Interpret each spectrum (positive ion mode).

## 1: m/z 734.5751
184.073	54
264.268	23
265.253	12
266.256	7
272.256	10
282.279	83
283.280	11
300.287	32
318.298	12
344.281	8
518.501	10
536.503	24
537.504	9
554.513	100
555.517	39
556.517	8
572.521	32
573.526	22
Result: Neutral losses: C6H10O5 to 572.521, C6H12O6 to 554.513. Formula: undetermined. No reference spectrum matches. Retention 744 s.

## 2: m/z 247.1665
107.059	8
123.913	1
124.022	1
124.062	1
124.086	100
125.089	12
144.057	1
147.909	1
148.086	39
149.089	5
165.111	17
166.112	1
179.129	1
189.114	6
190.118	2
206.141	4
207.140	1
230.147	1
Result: Tentative composition C12H19N6+. Retention 975 s.
Peak formulas, by exact mass: 107.059: C6H7N2+ (loss of C6H12N4) | 124.086: C6H10N3+ (loss of C6H9N3) | 148.086: C8H10N3+ (loss of C4H9N3) | 189.114: C10H13N4+ (loss of C2H6N2)

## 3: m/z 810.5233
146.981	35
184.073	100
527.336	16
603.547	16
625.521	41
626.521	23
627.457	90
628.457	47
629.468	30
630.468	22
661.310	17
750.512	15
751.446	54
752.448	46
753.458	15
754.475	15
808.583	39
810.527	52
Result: Tentative composition C42H78NNaO10P+. Class: Glycerophospholipids. Retention 697 s.
Peak formulas, by exact mass: 146.981: C2H5NaO4P+ | 751.446: C39H69NaO10P+ (loss of C3H9N) | 752.448: C38H68NNaO10P+ (loss of C4H10) | 753.458: C38H69NNaO10P+• | 810.527: precursor

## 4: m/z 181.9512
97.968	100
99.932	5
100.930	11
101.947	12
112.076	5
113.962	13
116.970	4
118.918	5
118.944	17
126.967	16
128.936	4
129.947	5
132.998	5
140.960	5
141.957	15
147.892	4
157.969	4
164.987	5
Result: Reads as inorganic or metal-containing ion. Retention 1012 s.

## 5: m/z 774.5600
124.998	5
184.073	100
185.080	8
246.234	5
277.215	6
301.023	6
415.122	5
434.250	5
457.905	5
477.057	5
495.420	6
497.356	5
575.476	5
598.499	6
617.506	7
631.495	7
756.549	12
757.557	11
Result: Likely the lipid PC 34:2;O (C42H80NO9P, [M+H]+). Retention 719 s.
Peak formulas, by exact mass: 185.080: C9H13O4+ | 277.215: C18H29O2+ | 434.250: C17H41NO9P+ | 497.356: C25H54O7P+ | 598.499: C35H68NO6+ (loss of C7H13O3P) | 617.506: C39H70O3P+ (loss of C3H11NO6) | 631.495: C39H67O6+ (loss of C3H14NO3P) | 756.549: C42H79NO8P+ (loss of H2O) | 757.557: C42H80NO8P+•

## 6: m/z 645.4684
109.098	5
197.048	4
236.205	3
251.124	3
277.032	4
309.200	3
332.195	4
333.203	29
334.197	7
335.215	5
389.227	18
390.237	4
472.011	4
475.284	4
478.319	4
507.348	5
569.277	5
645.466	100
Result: Tentative composition C37H66NaO7+. Retention 797 s.

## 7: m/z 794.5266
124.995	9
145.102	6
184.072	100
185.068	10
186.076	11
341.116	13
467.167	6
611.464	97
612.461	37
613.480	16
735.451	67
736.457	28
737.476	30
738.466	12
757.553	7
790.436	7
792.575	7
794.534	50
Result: Tentative composition C42H78NNaO9P+. This scan alone may not settle the call. Retention 728 s.
Peak formulas, by exact mass: 735.451: C39H69NaO9P+ (loss of C3H9N) | 737.476: C39H71NaO9P+ (loss of C3H7N) | 738.466: C38H70NNaO9P+ (loss of C4H8) | 794.534: precursor

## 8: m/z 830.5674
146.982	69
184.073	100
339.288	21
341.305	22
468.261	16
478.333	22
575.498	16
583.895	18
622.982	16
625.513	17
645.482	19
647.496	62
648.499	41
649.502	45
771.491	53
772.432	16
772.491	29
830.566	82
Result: Tentative composition C46H82NNaO8P+. Retention 810 s.
Peak formulas, by exact mass: 341.305: C21H41O3+ | 771.491: C43H73NaO8P+ (loss of C3H9N) | 772.491: C42H72NNaO8P+ (loss of C4H10) | 830.566: precursor

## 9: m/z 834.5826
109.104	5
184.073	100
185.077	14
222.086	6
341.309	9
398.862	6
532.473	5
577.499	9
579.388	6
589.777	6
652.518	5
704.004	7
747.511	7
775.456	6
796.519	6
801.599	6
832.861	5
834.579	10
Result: A weak lead: PC 36:2;O3, C44H84NO11P, [M+H]+. Retention 725 s.
Peak formulas, by exact mass: 532.473: C34H62NO3+ | 577.499: C33H69O7+ | 747.511: C40H76O10P+ (loss of C4H9NO) | 834.579: precursor

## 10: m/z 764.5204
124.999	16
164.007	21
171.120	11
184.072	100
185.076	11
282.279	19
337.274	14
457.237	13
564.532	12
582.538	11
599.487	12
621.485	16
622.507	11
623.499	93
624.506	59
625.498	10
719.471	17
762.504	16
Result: Tentative composition C43H75NO8P+. Retention 782 s.

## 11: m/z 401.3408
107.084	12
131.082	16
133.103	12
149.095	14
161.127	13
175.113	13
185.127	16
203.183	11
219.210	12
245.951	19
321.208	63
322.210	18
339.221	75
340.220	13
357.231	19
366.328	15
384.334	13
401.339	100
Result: Tentative composition C27H45O2+. Some main peaks are unassigned, so the spectrum may be mixed. Retention 697 s.

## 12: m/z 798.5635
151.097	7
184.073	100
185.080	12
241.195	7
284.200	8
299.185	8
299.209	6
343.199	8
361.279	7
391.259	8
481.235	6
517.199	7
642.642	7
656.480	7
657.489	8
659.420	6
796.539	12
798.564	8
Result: Likely formula C44H80NO9P ([M+H]+, ion C44H81NO9P+). Class: Glycerophospholipids. Retention 747 s.
Peak formulas, by exact mass: 151.097: C6H15O4+ | 185.080: C9H13O4+ | 241.195: C18H25+ | 284.200: C19H26NO+ | 299.185: C16H27O5+ | 656.480: C33H71NO9P+ (loss of C11H10) | 798.564: precursor

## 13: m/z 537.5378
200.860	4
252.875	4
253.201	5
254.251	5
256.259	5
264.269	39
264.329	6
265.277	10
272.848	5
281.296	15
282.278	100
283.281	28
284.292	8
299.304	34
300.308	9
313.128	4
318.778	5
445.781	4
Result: Tentative composition C34H69N2O2+. Retention 841 s.
Ranked candidates for C34H68N2O2 [M+H]+: N-[2-(hexadecanoylamino)ethyl]hexadecanamide, CCCCCCCCCCCCCCCC(=O)NCCNC(=O)CCCCCCCCCCCCCCC: 0.33 | N-(2-aminoethyl)-N-hexadecanoylhexadecanamide, CCCCCCCCCCCCCCCC(=O)N(CCN)C(=O)CCCCCCCCCCCCCCC: 0.04 | none of these: 0.63
Peak formulas, by exact mass: 264.269: C18H34N+ | 281.296: C18H37N2+ | 282.278: C18H36NO+ | 284.292: C18H38NO+ | 299.304: C18H39N2O+

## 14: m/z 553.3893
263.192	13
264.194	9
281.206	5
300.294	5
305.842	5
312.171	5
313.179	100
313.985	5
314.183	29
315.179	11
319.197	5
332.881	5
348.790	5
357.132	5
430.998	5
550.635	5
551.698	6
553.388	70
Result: Tentative composition C30H58NaO5S+. This scan alone may not settle the call. Retention 803 s.
Ranked candidates for C30H58O5S [M+Na]+: Didodecyl 3,3'-sulphinylbispropionate, CCCCCCCCCCCCOC(=O)CC[S+]([O-])CCC(=O)OCCCCCCCCCCCC: 0.24 | none of these: 0.76
Peak formulas, by exact mass: 281.206: C15H30NaO3+ | 313.179: C15H30NaO3S+ | 553.388: precursor

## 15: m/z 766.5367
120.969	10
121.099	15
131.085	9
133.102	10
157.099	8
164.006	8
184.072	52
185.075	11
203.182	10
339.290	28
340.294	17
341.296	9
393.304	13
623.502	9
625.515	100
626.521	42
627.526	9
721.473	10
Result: Ion formula C43H77NO8P+; adduct and structure open. Class: Glycerophospholipids. Retention 796 s.
Peak formulas, by exact mass: 120.969: C2H2O4P+ | 131.085: C10H11+ | 133.102: C10H13+ | 339.290: C21H39O3+ | 393.304: C27H39NO+• | 721.473: C41H70O8P+ (loss of C2H7N)

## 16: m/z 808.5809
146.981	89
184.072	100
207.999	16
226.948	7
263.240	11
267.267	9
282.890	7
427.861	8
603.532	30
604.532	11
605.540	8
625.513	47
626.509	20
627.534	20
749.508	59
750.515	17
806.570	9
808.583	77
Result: Likely the lipid PC 38:5 (C46H82NO8P, [M+H]+). Retention 977 s.
Peak formulas, by exact mass: 207.999: C5H7NO6P+ | 267.267: C18H35O+ | 603.532: C39H71O4+ | 627.534: C41H71O4+ (loss of C5H12NO4P) | 749.508: C43H74O8P+ (loss of C3H9N) | 750.515: C43H75O8P+• | 808.583: precursor

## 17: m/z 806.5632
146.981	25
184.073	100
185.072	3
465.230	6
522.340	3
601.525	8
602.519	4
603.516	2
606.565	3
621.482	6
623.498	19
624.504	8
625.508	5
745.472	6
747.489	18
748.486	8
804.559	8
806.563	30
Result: Likely formula C46H80NO8P ([M+H]+, ion C46H81NO8P+). Class: Glycerophospholipids. Retention 816 s.
Peak formulas, by exact mass: 747.489: C43H72O8P+ (loss of C3H9N) | 748.486: C42H71NO8P+ (loss of C4H10)

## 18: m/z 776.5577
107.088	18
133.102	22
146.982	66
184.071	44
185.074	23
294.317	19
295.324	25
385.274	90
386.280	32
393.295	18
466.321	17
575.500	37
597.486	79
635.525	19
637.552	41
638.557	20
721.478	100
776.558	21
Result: Tentative composition C45H79NO7P+. Retention 822 s.
Peak formulas, by exact mass: 133.102: C10H13+ | 385.274: C25H37O3+ | 466.321: C27H47O4P+• | 575.500: C37H67O4+ | 637.552: C43H73O3+ (loss of C2H6NO4P) | 776.558: precursor

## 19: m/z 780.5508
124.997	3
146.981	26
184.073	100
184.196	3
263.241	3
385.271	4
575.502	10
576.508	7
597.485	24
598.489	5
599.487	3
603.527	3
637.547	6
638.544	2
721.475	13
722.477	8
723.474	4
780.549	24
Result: Tentative composition C42H80NNaO8P+. Class: Glycerophospholipids. Retention 824 s.
Peak formulas, by exact mass: 146.981: C2H5NaO4P+ | 721.475: C39H71NaO8P+ (loss of C3H9N) | 780.549: precursor

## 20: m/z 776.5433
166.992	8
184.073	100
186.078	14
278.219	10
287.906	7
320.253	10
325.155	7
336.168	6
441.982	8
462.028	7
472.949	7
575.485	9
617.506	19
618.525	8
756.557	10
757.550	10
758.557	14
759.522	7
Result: Likely the lipid PS 35:1 (C41H78NO10P, [M+H]+). Retention 719 s.
Peak formulas, by exact mass: 575.485: C33H67O7+ | 617.506: C39H70O3P+ (loss of C2H9NO7) | 618.525: C35H72NO7+ (loss of C6H7O3P)

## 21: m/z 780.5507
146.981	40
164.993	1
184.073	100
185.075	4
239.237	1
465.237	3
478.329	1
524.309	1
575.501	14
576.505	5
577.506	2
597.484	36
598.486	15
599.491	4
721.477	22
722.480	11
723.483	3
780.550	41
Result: Tentative composition C42H80NNaO8P+. Retention 805 s.
Peak formulas, by exact mass: 146.981: C2H5NaO4P+ | 721.477: C39H71NaO8P+ (loss of C3H9N) | 780.550: precursor

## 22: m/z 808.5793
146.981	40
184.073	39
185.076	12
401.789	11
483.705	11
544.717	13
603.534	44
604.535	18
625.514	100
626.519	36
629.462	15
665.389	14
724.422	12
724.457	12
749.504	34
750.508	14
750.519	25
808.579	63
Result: Likely the lipid PC 36:2 (C44H84NO8P, [M+Na]+). Retention 730 s.
Peak formulas, by exact mass: 146.981: C2H5NaO4P+ | 629.462: C37H67NaO4P+ (loss of C7H17NO4) | 749.504: C41H75NaO8P+ (loss of C3H9N) | 750.519: C41H76NaO8P+• | 808.579: precursor

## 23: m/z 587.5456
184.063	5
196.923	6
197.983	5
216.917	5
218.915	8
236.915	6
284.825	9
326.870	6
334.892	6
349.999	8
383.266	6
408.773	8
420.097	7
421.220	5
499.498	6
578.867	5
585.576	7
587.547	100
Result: Tentative composition C36H72N2NaO2+. Another ion of the same compound would help confirm this. Retention 866 s.

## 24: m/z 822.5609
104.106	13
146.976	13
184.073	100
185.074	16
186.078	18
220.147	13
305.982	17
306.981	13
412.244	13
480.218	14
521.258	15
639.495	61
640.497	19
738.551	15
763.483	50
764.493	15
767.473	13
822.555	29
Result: Tentative composition C44H82NNaO9P+. Retention 770 s.
Peak formulas, by exact mass: 104.106: C5H14NO+ | 763.483: C41H73NaO9P+ (loss of C3H9N) | 764.493: C41H74NaO9P+• | 822.555: precursor

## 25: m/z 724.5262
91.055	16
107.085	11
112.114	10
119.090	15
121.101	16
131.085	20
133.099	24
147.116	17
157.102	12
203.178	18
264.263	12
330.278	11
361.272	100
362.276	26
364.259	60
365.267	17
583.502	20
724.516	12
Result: Likely formula C41H74NO7P ([M+H]+, ion C41H75NO7P+). Class: Glycerophospholipids. Retention 804 s.
Peak formulas, by exact mass: 91.055: C7H7+ | 107.085: C8H11+ | 121.101: C9H13+ | 131.085: C10H11+ | 133.099: C10H13+ | 147.116: C11H15+ | 203.178: C15H23+ | 330.278: C22H36NO+ | 361.272: C23H37O3+ | 364.259: C18H39NO4P+ | 365.267: C22H37O4+

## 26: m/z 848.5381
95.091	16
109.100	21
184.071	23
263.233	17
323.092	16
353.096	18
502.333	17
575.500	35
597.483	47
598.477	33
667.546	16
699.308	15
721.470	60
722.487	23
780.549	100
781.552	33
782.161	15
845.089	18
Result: Tentative composition C45H80NNaO10P+. Another ion of the same compound would help confirm this. Retention 807 s.
Peak formulas, by exact mass: 109.100: C8H13+ | 263.233: C16H32NaO+

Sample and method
Sample origin: Mus musculus
Instrument: maXis
Preparation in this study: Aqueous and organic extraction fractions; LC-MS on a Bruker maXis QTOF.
Extract: aqueous
Data set: Mouse dataset
